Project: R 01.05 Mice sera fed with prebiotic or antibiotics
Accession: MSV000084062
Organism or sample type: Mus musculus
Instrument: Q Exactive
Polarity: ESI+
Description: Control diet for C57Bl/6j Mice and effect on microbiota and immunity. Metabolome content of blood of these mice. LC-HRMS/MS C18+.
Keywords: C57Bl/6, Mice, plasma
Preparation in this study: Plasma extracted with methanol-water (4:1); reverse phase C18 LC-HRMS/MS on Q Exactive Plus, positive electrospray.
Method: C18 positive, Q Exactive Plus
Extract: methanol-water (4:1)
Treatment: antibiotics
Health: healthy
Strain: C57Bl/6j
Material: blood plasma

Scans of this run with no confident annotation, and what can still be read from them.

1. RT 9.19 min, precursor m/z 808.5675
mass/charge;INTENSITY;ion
184.0731;100;C5H15NO4P+
86.0969;58;C5H12N+
124.9998;27;C2H6O4P+
60.0815;18;C3H10N+
808.5724;12;C42H83NO11P+ precursor
71.0736;5;
98.9844;4;
104.1067;3;
185.0760;2;
56.0502;2;
Result: Tentatively CCCCCCCCCCCCCCCC(=O)OCC(COP(=O)([O-])OCC[N+](C)(C)C)OC(=O)CCCCCCCC1OOC(CCCCCCCC)O1 or a related isomer (C42H82NO11P, [M+H]+).
Possible structures for C42H82NO11P [M+H]+ (probability): CCCCCCCCCCCCCCCC(=O)OCC(COP(=O)([O-])OCC[N+](C)(C)C)OC(=O)CCCCCCCC1OOC(CCCCCCCC)O1 (31%); none of these (69%)

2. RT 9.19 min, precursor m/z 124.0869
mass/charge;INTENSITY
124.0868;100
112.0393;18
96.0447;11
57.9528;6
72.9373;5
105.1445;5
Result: Ion formula probably C6H10N3+.

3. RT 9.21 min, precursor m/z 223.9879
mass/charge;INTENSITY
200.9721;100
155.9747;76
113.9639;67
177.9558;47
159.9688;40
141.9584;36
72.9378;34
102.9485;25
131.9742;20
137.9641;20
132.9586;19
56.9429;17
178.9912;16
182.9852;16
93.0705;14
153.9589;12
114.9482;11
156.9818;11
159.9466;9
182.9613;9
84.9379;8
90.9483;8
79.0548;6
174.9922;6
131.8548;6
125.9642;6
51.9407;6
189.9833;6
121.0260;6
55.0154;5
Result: Reads as inorganic or metal-containing ion.

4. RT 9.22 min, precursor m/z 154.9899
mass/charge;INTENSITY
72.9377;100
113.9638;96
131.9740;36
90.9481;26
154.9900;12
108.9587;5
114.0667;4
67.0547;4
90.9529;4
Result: Reads as inorganic or metal-containing ion.

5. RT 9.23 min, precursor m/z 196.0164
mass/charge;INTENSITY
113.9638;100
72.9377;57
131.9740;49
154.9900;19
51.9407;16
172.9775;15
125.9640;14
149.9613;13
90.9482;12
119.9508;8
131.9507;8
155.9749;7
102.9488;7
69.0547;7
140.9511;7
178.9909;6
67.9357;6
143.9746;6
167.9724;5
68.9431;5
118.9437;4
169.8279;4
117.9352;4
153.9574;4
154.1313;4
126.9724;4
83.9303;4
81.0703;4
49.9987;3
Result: Reads as inorganic or metal-containing ion.

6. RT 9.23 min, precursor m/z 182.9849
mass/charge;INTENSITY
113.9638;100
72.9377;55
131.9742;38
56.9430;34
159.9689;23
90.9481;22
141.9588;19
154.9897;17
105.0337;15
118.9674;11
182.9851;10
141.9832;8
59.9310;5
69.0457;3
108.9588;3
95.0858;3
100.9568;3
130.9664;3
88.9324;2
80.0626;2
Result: Reads as inorganic or metal-containing ion.

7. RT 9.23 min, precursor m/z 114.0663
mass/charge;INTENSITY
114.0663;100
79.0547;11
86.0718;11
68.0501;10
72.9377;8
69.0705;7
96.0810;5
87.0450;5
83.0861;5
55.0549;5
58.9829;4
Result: Composition C4H8N3O+; not identified further.

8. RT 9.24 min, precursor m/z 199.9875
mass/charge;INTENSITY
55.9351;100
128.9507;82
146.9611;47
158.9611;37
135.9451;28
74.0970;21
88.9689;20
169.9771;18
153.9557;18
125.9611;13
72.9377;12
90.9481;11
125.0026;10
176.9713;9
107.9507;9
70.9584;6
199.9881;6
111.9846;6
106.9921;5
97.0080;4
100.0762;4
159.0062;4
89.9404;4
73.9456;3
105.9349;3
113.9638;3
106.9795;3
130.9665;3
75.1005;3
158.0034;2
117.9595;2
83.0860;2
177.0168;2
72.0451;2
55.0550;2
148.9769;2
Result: Reads as inorganic or metal-containing ion.

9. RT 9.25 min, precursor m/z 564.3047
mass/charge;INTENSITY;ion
104.1073;100;C5H14NO+
564.3047;80;C28H48NNaO7P+ precursor
86.0969;28;C5H12N+
146.9816;17;C2H5NaO4P+
60.0815;9;C3H10N+
505.2313;9;C25H39NaO7P+ loss of C3H9N
67.0549;8;C5H7+
71.0737;6;
79.0546;4;C6H7+
91.0547;3;
81.0704;3;
93.0703;2;
95.0857;2;
58.0659;2;
117.0702;2;
56.0502;2;
55.0548;2;
129.0554;2;
105.0700;1;
107.0856;1;
176.9912;1;
57.0889;1;
Result: Tentatively the lipid LPC 20:5 (C28H48NO7P, [M+Na]+).

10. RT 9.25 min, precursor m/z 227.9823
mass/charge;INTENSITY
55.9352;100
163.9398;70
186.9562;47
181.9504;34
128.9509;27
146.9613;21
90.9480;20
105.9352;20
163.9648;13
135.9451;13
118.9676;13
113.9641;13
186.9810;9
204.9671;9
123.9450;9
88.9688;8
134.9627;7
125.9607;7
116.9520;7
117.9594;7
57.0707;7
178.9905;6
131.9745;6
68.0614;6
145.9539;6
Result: Reads as inorganic or metal-containing ion.

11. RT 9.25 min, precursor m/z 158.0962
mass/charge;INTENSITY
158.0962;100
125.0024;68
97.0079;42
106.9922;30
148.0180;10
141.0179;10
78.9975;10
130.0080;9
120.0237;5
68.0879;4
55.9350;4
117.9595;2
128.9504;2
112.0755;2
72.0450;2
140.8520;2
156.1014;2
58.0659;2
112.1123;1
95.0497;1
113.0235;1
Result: Ion formula probably C11H12N+. May be an in-source fragment. Some main peaks are unassigned, so the spectrum may be mixed.

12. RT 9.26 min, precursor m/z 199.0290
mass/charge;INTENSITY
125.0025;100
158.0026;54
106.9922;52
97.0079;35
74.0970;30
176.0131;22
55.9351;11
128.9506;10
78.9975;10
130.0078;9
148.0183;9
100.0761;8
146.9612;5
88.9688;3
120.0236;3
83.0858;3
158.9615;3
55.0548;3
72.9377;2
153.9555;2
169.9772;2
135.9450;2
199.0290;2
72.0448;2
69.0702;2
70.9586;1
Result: Not annotated.

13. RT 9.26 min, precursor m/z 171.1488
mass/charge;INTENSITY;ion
72.0450;100;C3H6NO+ loss of C6H13N
171.1489;97;C9H19N2O+ precursor
89.0714;89;C3H9N2O+ loss of C6H10
97.0079;63;
148.0182;51;
130.0078;42;
120.0236;40;
55.0550;22;C4H7+ loss of C5H12N2O
83.0861;22;C6H11+ loss of C3H8N2O
78.9974;14;
148.9772;12;
84.0448;8;C4H6NO+ loss of C5H13N
130.9662;5;
125.9607;5;
89.9404;4;
102.0132;3;
143.0394;3;
107.9504;3;
100.1123;2;
118.0701;2;
69.0702;2;
Result: Likely formula C9H18N2O ([M+H]+, ion C9H19N2O+).
Possible structures for C9H18N2O [M+H]+ (probability): 3-Cyclohexyl-1,1-dimethylurea, CN(C)C(=O)NC1CCCCC1 (43%); none of these (57%)

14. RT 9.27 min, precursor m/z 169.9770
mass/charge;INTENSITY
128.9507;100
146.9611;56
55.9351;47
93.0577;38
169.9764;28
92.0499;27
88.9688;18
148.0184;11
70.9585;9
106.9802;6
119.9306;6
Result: Reads as inorganic or metal-containing ion.

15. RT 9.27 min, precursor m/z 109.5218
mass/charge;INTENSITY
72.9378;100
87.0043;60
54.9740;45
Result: Reads as inorganic or metal-containing ion. This scan alone may not settle the call.

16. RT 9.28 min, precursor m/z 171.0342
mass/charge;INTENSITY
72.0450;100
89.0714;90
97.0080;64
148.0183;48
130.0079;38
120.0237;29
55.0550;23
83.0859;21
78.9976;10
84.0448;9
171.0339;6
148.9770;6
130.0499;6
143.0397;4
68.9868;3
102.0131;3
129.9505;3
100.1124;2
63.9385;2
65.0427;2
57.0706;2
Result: Not annotated.
